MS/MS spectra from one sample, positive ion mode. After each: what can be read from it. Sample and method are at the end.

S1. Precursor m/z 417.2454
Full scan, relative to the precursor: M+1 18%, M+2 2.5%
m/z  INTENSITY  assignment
60.0556  107
70.0651  999  C4H8N+
71.0492  71  C4H7O+
84.0443  206  C4H6NO+
86.0963  185  C5H12N+
102.0549  71  C4H8NO2+
112.0871  200  C5H10N3+
115.0868  87  C5H11N2O+
175.1190  119  C6H15N4O2+
225.1711  109  C11H21N4O+ (loss of C6H12N2O5)
271.1770  68  C12H23N4O3+ (loss of C5H10N2O3)
304.1615  237  C11H22N5O5+ (loss of C6H11NO)
400.2202  70
417.2458  207  C17H33N6O6+ precursor
Result: [M+H]+ of C17H32N6O6; a weak lead is Arg-Ile-Glu, CCC(C)C(NC(=O)C(N)CCCN=C(N)N)C(=O)NC(CCC(=O)O)C(=O)O or something close to it. Retention time: 11.7 min. Collision energy 50.
Ranked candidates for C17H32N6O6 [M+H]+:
Arg-Ile-Glu, CCC(C)C(NC(=O)C(N)CCCN=C(N)N)C(=O)NC(CCC(=O)O)C(=O)O (0.10)
something else (0.90)

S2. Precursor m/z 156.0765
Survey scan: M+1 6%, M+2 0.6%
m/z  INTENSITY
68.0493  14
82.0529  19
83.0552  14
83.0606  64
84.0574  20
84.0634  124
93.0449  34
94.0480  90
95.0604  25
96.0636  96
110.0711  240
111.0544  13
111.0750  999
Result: Composition C6H10N3O2+; not identified further. Much of the strong signal is not assigned to this ion. Retention time: 11.8 min. Collision energy 50.

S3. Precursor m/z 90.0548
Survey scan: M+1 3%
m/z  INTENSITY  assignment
44.0494  999  C2H6N+ (loss of CH2O2)
48.0331  11
72.0808  18
90.0552  45  C3H8NO2+ precursor
Result: [M+H]+ of C3H7NO2; best candidate, uncertain: Alanine, CC(N)C(=O)O. Class: Carboxylic acids and derivatives. Retention time: 11.8 min. Collision energy 50.
Ranked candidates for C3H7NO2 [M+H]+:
Alanine, CC(N)C(=O)O (0.51)
Sarcosine, CNCC(=O)O (0.13)
something else (0.36)

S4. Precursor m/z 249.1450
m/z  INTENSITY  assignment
56.0494  269  C3H6N+ (loss of C7H15NO5)
57.0335  44  C3H5O+ (loss of C7H16N2O4)
58.0650  56  C3H8N+ (loss of C7H13NO5)
70.0650  279  C4H8N+ (loss of C6H13NO5)
74.0599  999  C3H8NO+ (loss of C7H13NO4)
84.0443  337  C4H6NO+ (loss of C6H15NO4)
102.0548  128  C4H8NO2+ (loss of C6H13NO3)
120.0655  21
130.0497  157  C5H8NO3+ (loss of C5H13NO2)
140.0706  21
148.0603  289  C5H10NO4+ (loss of C5H11NO)
170.0443  37
185.0917  11
231.0971  21
Result: Tentative composition C10H21N2O5+. Class: Carboxylic acids and derivatives. The spectrum may be mixed. Retention time: 11.7 min. Collision energy 50.

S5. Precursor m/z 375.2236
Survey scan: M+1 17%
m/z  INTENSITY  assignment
56.0495  40
70.0650  221  C4H8N+
72.0809  85  C4H10N+
84.0445  28
84.0806  999  C5H10N+
86.0964  220  C5H12N+
112.0873  48  C5H10N3+
129.1021  410  C6H13N2O+
130.0863  67  C6H12NO2+
147.1129  70  C6H15N2O2+
175.1199  24
197.1646  57  C11H21N2O+ (loss of C5H10N2O5)
225.1714  42  C11H21N4O+ (loss of C5H10O5)
262.1472  59
Result: C16H31N4O6+; most likely C16H30N4O6 as [M+H]+. No structure assigned. Retention time: 11.7 min. Collision energy 50.
Ranked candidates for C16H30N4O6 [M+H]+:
isoleucylaspartyllysine, CCC(C)C(N)C(=O)NC(CC(=O)O)C(=O)NC(CCCCN)C(=O)O (0.24)
leucylaspartyllysine, CC(C)CC(N)C(=O)NC(CC(=O)O)C(=O)NC(CCCCN)C(=O)O (0.07)
something else (0.69)

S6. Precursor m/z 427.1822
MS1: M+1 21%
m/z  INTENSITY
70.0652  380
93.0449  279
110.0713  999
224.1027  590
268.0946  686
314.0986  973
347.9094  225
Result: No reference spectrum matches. Formula candidates: C18H27N4O8+ 0.40. Precursor loses C8H13NO5 to 224.1027. By mass alone: 110.0713 C5H8N3+, 93.0449 C5H5N2+, 70.0652 C4H8N+. Possible markers: 110.0713 (histidine immonium), 70.0652 (proline immonium). Retention time: 11.7 min. Collision energy 50.

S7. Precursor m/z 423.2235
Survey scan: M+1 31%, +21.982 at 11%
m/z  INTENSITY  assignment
72.9725  68
84.0807  999  C5H10N+
120.0808  273  C8H10N+
121.9777  72
129.1023  327  C6H13N2O+
Result: [M+H]+ of C20H30N4O6; a weak lead is Lys-Phe-Glu, NCCCCC(N)C(=O)NC(Cc1ccccc1)C(=O)NC(CCC(=O)O)C(=O)O or something close to it. Class: Polypeptides. Retention time: 11.8 min. Collision energy 50.
Ranked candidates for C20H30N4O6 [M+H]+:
Lys-Phe-Glu, NCCCCC(N)C(=O)NC(Cc1ccccc1)C(=O)NC(CCC(=O)O)C(=O)O (0.69)
something else (0.31)

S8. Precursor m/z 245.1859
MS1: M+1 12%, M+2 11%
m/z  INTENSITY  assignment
69.0699  69  C5H9+ (loss of C7H16N2O3)
70.0650  610  C4H8N+ (loss of C8H17NO3)
84.0807  35
86.0963  999  C5H12N+ (loss of C7H13NO3)
98.0604  27
120.0803  32
132.1018  29
147.8366  22
159.8190  22
204.8679  27
229.1741  26
Result: [M+H]+ of C12H24N2O3; a weak lead is H-Leu-Ile-OH, CCC(C)C(NC(=O)C(N)CC(C)C)C(=O)O or something close to it. Class: Carboxylic acids and derivatives. Retention time: 11.7 min. Collision energy 50.

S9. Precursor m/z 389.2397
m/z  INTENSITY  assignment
60.0555  212
69.0697  163  C5H9+
70.0650  616  C4H8N+
74.0599  252  C3H8NO+
84.0805  148  C5H10N+
86.0963  999  C5H12N+
100.0504  91  C3H6N3O+
112.0866  93  C5H10N3+
115.0865  134  C5H11N2O+
116.0705  238  C5H10NO2+
158.0924  240  C6H12N3O2+
175.1188  637  C6H15N4O2+
187.1441  116  C9H19N2O2+
259.1397  239  C10H19N4O4+ (loss of C7H14O2)
Result: C17H33N4O6+; most likely C17H32N4O6 as [M+H]+. No structure assigned. Class: Polypeptides. A better scan would help confirm this. The spectrum may be mixed. Retention time: 11.7 min. Collision energy 50.
Ranked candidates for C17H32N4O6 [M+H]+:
Lys-Ile-Glu, CCC(C)C(NC(=O)C(N)CCCCN)C(=O)NC(CCC(=O)O)C(=O)O (0.27)
Lys-Leu-Glu, CC(C)CC(NC(=O)C(N)CCCCN)C(=O)NC(CCC(=O)O)C(=O)O (0.10)
something else (0.63)

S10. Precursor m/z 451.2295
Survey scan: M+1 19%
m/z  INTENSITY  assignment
60.0556  99
70.0650  999  C4H8N+
84.0442  72  C4H6NO+
112.0867  250  C5H10N3+
115.0869  57  C5H11N2O+
120.0806  509  C8H10N+
140.0813  49  C6H10N3O+
175.1191  62  C6H15N4O2+
241.1293  142  C10H17N4O3+
287.1385  97  C16H19N2O3+ (loss of C4H12N4O3)
304.1614  136  C11H22N5O5+ (loss of C9H9NO)
322.1859  122
434.2036  52  C20H28N5O6+ (loss of NH3)
451.2314  210  C20H31N6O6+ precursor
Result: [M+H]+ of C20H30N6O6; a weak lead is Arg-Phe-Glu, NC(N)=NCCCC(N)C(=O)NC(Cc1ccccc1)C(=O)NC(CCC(=O)O)C(=O)O or something close to it. Retention time: 11.7 min. Collision energy 50.

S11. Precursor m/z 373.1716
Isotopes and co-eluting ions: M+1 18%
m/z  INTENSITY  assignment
70.0652  113  C4H8N+
84.0441  274  C4H6NO+
84.0807  999  C5H10N+
88.0394  84  C3H6NO2+
129.1019  250  C6H13N2O+
130.0858  200  C6H12NO2+
139.0498  210  C6H7N2O2+
139.0863  107  C7H11N2O+
147.1127  137  C6H15N2O2+
181.0602  69  C8H9N2O3+ (loss of C7H16N2O4)
209.0560  175  C9H9N2O4+ (loss of C6H16N2O3)
209.0920  120  C10H13N2O3+ (loss of C5H12N2O4)
227.0675  85
373.1714  141  C15H25N4O7+ precursor
Result: [M+H-H2O]+ of C15H26N4O8; a weak lead is Glu-Asp-Lys, NCCCCC(NC(=O)C(CC(=O)O)NC(=O)C(N)CCC(=O)O)C(=O)O or something close to it. Retention time: 11.8 min. Collision energy 50.
Ranked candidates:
Glu-Asp-Lys, NCCCCC(NC(=O)C(CC(=O)O)NC(=O)C(N)CCC(=O)O)C(=O)O as [M+H-H2O]+ (0.22)
PyroGlu-Asp-Lys, NCCCCC(NC(=O)C(CC(=O)O)NC(=O)C1CCC(=O)N1)C(=O)O as [M+H]+ (0.20)
something else (0.58)

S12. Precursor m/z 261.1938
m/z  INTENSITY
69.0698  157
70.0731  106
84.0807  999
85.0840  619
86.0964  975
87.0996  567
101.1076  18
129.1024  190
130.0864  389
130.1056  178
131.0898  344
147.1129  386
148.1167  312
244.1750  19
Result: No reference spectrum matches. No formula scored well. By mass alone: 147.1129 C6H15N2O2+, 130.0864 C6H12NO2+, 129.1024 C6H13N2O+, 86.0964 C5H12N+, 84.0807 C5H10N+, 69.0698 C5H9+. Possible markers: 86.0964 (leucine or isoleucine immonium), 84.0807 (lysine or pipecolate immonium). The spectrum may be mixed. Retention time: 11.7 min. Collision energy 50.

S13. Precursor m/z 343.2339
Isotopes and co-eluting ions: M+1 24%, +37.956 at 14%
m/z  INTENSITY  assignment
70.0651  746  C4H8N+
72.0806  293  C4H10N+
84.0807  999  C5H10N+
101.1073  74  C5H13N2+
116.0706  190  C5H10NO2+
129.1023  883  C6H13N2O+
175.1190  69  C6H15N4O2+ (loss of C10H16O2)
Result: [M+H]+ of C16H30N4O4; a weak lead is Lys-Val-Pro, CC(C)C(NC(=O)C(N)CCCCN)C(=O)N1CCCC1C(=O)O or something close to it. Class: Carboxylic acids and derivatives. Retention time: 11.7 min. Collision energy 50.
Ranked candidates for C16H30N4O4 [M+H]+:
Lys-Val-Pro, CC(C)C(NC(=O)C(N)CCCCN)C(=O)N1CCCC1C(=O)O (0.38)
Val-Lys-Pro, CC(C)C(N)C(=O)NC(CCCCN)C(=O)N1CCCC1C(=O)O (0.03)
something else (0.59)

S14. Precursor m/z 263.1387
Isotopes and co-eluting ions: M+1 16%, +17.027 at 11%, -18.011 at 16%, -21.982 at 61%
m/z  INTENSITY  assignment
61.0107  28
70.0650  999  C4H8N+ (loss of C10H11NO3)
86.0965  71  C5H12N+ (loss of C9H7NO3)
104.0525  21
Result: C14H19N2O3+; most likely C14H18N2O3 as [M+H]+. No structure assigned. A better scan would help confirm this. Retention time: 11.7 min. Collision energy 50.

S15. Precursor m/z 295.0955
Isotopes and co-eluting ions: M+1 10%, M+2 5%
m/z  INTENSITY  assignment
56.0494  999  C3H6N+
57.0528  279
74.0600  595  C3H8NO+
84.0442  954  C4H6NO+
84.0807  416  C5H10N+
85.0477  426
130.0495  453  C5H8NO3+ (loss of C5H11NO3S)
131.0532  290  C6H11OS+ (loss of C4H8N2O5)
170.2127  179
186.0597  362
231.0986  209
232.1017  695
280.9198  181
Result: C10H19N2O6S+; most likely C10H18N2O6S as [M+H]+. No structure assigned. Class: Carboxylic acids and derivatives. A better scan would help confirm this. Retention time: 11.8 min. Collision energy 50.
Ranked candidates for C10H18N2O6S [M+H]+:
C[S+]([O-])CCC(NC(=O)C(N)CCC(=O)O)C(=O)O (0.09)
CS(=O)CCC(N)C(=O)NC(CCC(=O)O)C(=O)O (in silico) (0.04)
something else (0.87)

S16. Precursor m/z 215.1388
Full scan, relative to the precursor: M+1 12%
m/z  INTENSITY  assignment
70.0650  999  C4H8N+ (loss of C6H11NO3)
72.0808  34
116.0705  19
215.1390  25  C10H19N2O3+ precursor
Result: [M+H]+ of C10H18N2O3; probably H-Pro-Val-OH, CC(C)C(NC(=O)C1CCCN1)C(=O)O or a near isomer. Class: Carboxylic acids and derivatives. Retention time: 11.7 min. Collision energy 50.
Ranked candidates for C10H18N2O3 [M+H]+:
H-Pro-Val-OH, CC(C)C(NC(=O)C1CCCN1)C(=O)O (0.78)
something else (0.22)

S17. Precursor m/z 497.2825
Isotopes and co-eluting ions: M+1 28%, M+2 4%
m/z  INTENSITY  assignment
70.0650  999  C4H8N+
71.0683  147
110.0716  89  C5H8N3+
127.0863  62  C6H11N2O+
203.9832  73
234.1871  73
255.1459  72  C11H19N4O3+
402.0963  70
438.9289  68
445.7639  65
Result: [M+H]+ of C21H36N8O6; a weak lead is Enterostatin, CC(N)C(=O)N1CCCC1C(=O)NCC(=O)N1CCCC1C(=O)NC(CCCNC(=N)N)C(=O)O or something close to it. Class: Polypeptides. A better scan would help confirm this. Retention time: 11.7 min. Collision energy 50.
Ranked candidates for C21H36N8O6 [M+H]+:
Enterostatin, CC(N)C(=O)N1CCCC1C(=O)NCC(=O)N1CCCC1C(=O)NC(CCCNC(=N)N)C(=O)O (0.58)
CC(NC(=O)C1CCCN1)C(=O)NCC(=O)N1CCCC1C(=O)NC(CCCNC(=N)N)C(=O)O (in silico) (0.03)
something else (0.39)

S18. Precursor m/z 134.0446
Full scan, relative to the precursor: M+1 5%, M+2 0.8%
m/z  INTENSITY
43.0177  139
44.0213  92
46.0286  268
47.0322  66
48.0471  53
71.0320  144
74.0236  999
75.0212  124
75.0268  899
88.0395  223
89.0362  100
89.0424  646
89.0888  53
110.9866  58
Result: [M+H]+ of C4H7NO4, probably Aspartic acid, NC(CC(=O)O)C(=O)O. Much of the strong signal is not assigned to this ion. Retention time: 11.8 min. Collision energy 50.

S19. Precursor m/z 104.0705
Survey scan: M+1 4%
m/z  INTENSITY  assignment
56.0494  999  C3H6N+ (loss of CH4O2)
57.0335  74  C3H5O+ (loss of CH5NO)
58.0651  73  C3H8N+ (loss of CH2O2)
61.0106  551
69.0336  57  C4H5O+ (loss of H2O + NH3)
74.0600  45  C3H8NO+ (loss of CH2O)
87.0441  89  C4H7O2+ (loss of NH3)
104.0708  87  C4H10NO2+ precursor
Result: C4H10NO2+; most likely C4H9NO2 as [M+H]+. No structure assigned. Retention time: 11.7 min. Collision energy 50.
Ranked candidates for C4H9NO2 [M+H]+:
(3-aminooxetan-3-yl)methanol, NC1(CO)COC1 (0.11)
something else (0.89)

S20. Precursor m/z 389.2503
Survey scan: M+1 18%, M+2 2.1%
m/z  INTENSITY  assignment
60.0556  203
69.0698  156  C5H9+
70.0651  648  C4H8N+
74.0600  244  C3H8NO+
84.0807  570  C5H10N+
86.0964  999  C5H12N+
112.0866  105  C5H10N3+
116.0706  207  C5H10NO2+
129.1021  203  C6H13N2O+
158.0925  217  C6H12N3O2+
175.1190  623  C6H15N4O2+
187.1443  98  C9H19N2O2+
259.1399  239  C10H19N4O4+ (loss of C6H14N2O)
389.2509  516  C16H33N6O5+ precursor
Result: [M+H]+ of C16H32N6O5; a weak lead is Ile-Thr-Arg, CCC(C)C(N)C(=O)NC(C(=O)NC(CCCN=C(N)N)C(=O)O)C(C)O or something close to it. Class: Polypeptides. Retention time: 11.8 min. Collision energy 50.
Ranked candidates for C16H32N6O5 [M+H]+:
Ile-Thr-Arg, CCC(C)C(N)C(=O)NC(C(=O)NC(CCCN=C(N)N)C(=O)O)C(C)O (0.33)
leucylthreonylarginine, CC(C)CC(N)C(=O)NC(C(=O)NC(CCCN=C(N)N)C(=O)O)C(C)O (0.03)
something else (0.64)

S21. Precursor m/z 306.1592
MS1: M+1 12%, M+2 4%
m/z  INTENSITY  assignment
56.0494  180  C3H6N+
60.0555  196
61.0106  91  C2H5S+
70.0650  999  C4H8N+
104.0529  158  C4H10NS+
112.0869  117  C5H10N3+ (loss of C6H14N2O3S)
116.0704  94  C5H10NO2+ (loss of C6H14N4OS)
130.0975  39
158.0926  52  C6H12N3O2+ (loss of C5H12N2OS)
174.0695  39
175.1191  252  C6H15N4O2+ (loss of C5H9NOS)
246.1264  35
289.1330  74  C11H21N4O3S+ (loss of NH3)
306.1590  168  C11H24N5O3S+ precursor
Result: [M+H]+ of C11H23N5O3S; a weak lead is methionylarginine, CSCCC(N)C(=O)NC(CCCNC(=N)N)C(=O)O or something close to it. Retention time: 11.7 min. Collision energy 50.
Ranked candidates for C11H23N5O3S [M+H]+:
methionylarginine, CSCCC(N)C(=O)NC(CCCNC(=N)N)C(=O)O (0.20)
Arginylmethionine, CSCCC(NC(=O)C(N)CCCNC(=N)N)C(=O)O (0.10)
something else (0.70)

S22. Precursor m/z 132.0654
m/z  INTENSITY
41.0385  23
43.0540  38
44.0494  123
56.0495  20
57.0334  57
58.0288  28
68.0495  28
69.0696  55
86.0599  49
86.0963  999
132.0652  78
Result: Composition C5H10NO3+; not identified further. Much of the strong signal is not assigned to this ion. The spectrum may be mixed. Retention time: 11.7 min. Collision energy 50.

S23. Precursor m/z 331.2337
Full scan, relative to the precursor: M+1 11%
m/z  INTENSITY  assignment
70.0650  191  C4H8N+
72.0807  320  C4H10N+
84.0807  999  C5H10N+
85.0397  91  C3H5N2O+
86.0963  604  C5H12N+
115.0504  67  C4H7N2O2+
129.1020  493  C6H13N2O+
130.0861  307  C6H12NO2+
143.0450  59  C5H7N2O3+ (loss of C10H24N2O)
147.1130  246  C6H15N2O2+ (loss of C9H16N2O2)
157.1340  79  C8H17N2O+ (loss of C7H14N2O3)
175.1191  108  C6H15N4O2+ (loss of C9H16O2)
185.0562  77
218.1502  162  C9H20N3O3+ (loss of C6H11NO)
Result: [M+H]+ of C15H30N4O4; a weak lead is isoleucylalanyllysine, CCC(C)C(N)C(=O)NC(C)C(=O)NC(CCCCN)C(=O)O or something close to it. Retention time: 11.8 min. Collision energy 50.
Ranked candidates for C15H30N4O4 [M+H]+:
isoleucylalanyllysine, CCC(C)C(N)C(=O)NC(C)C(=O)NC(CCCCN)C(=O)O (0.19)
something else (0.81)

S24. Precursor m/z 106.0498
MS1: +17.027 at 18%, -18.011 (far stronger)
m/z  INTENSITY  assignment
42.0337  118  C2H4N+ (loss of CH2O2 + H2O)
60.0443  999  C2H6NO+ (loss of CH2O2)
80.9297  56
88.0393  112  C3H6NO2+ (loss of H2O)
Result: [M+H]+ of C3H7NO3, probably SERINE, NC(CO)C(=O)O. Class: Carboxylic acids and derivatives. Retention time: 11.8 min. Collision energy 50.
Ranked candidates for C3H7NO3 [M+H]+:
SERINE, NC(CO)C(=O)O (0.72)
something else (0.28)

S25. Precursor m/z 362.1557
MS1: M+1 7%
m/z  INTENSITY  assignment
55.0542  66  C4H7+
69.0700  142  C5H9+
70.0285  239  C3H4NO+
72.0807  420  C4H10N+
74.0237  135  C2H4NO2+
84.0446  107  C4H6NO+
84.0808  207  C5H10N+
86.0963  999  C5H12N+
88.0392  158  C3H6NO2+
129.1021  167  C6H13N2O+
134.0448  205  C4H8NO4+
203.0664  67  C7H11N2O5+ (loss of C7H13NO3)
249.0721  244  C8H13N2O7+ (loss of C6H11NO)
263.0873  108  C9H15N2O7+ (loss of C5H9NO)
Result: [M+H]+ of C14H23N3O8; a weak lead is Leu-Asp-Asp, CC(C)CC(N)C(=O)NC(CC(=O)O)C(=O)NC(CC(=O)O)C(=O)O or something close to it. Retention time: 11.7 min. Collision energy 50.
Ranked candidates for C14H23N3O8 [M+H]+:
Ile-Asp-Asp, CCC(C)C(N)C(=O)NC(CC(=O)O)C(=O)NC(CC(=O)O)C(=O)O (0.07)
Leu-Asp-Asp, CC(C)CC(N)C(=O)NC(CC(=O)O)C(=O)NC(CC(=O)O)C(=O)O (0.05)
something else (0.88)

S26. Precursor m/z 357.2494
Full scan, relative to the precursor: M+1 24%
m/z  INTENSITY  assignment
70.0650  999  C4H8N+
72.0762  63
72.0807  291  C4H10N+
84.0807  906  C5H10N+
86.0973  61  C5H12N+
96.0808  117  C6H10N+
124.0757  206  C7H10NO+
142.0864  229  C7H12NO2+
179.1176  70  C10H15N2O+ (loss of C7H18N2O3)
229.1547  218  C11H21N2O3+ (loss of C6H12N2O)
240.2329  66  C15H30NO+ (loss of C2H3N3O3)
242.1486  112
320.9026  78
357.2503  749  C17H33N4O4+ precursor
Result: C17H33N4O4+; most likely C17H32N4O4 as [M+H]+. No structure assigned. Retention time: 11.7 min. Collision energy 50.

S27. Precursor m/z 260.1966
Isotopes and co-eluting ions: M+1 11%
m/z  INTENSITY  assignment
56.0493  28
69.0697  115  C5H9+ (loss of C7H17N3O3)
84.0806  999  C5H10N+ (loss of C7H16N2O3)
85.0645  10
86.0963  731  C5H12N+ (loss of C7H14N2O3)
101.1075  12
129.1021  199  C6H13N2O+ (loss of C6H13NO2)
130.0861  396  C6H12NO2+ (loss of C6H14N2O)
147.1127  366  C6H15N2O2+ (loss of C6H11NO)
243.1702  18
260.1967  30  C12H26N3O3+ precursor
Result: [M+H]+ of C12H25N3O3; a weak lead is H-Lys-Leu-OH, CC(C)CC(NC(=O)C(N)CCCCN)C(=O)O or something close to it. Class: Carboxylic acids and derivatives. Retention time: 11.7 min. Collision energy 50.
Ranked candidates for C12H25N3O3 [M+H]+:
H-Lys-Leu-OH, CC(C)CC(NC(=O)C(N)CCCCN)C(=O)O (0.56)
Lysyl-Isoleucine, CCC(C)C(NC(=O)C(N)CCCCN)C(=O)O (0.04)
something else (0.40)

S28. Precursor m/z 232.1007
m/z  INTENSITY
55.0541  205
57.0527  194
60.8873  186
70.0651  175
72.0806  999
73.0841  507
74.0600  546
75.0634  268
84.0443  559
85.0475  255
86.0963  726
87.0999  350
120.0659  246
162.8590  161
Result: Composition C9H15N2O5+; not identified further. Class: Carboxylic acids and derivatives. What was isolated is the M+1 isotope of that ion. The spectrum may be mixed. Retention time: 11.8 min. Collision energy 50.

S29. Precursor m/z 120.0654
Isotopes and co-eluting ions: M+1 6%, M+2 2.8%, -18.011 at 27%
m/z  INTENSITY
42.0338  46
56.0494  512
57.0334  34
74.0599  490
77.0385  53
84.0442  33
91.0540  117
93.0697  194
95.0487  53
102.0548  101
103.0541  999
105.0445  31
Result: C4H10NO3+; most likely C4H9NO3 as [M+H]+. No structure assigned. Retention time: 11.7 min. Collision energy 50.

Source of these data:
MS platform: Thermo Orbitrap Exploris 240
Sample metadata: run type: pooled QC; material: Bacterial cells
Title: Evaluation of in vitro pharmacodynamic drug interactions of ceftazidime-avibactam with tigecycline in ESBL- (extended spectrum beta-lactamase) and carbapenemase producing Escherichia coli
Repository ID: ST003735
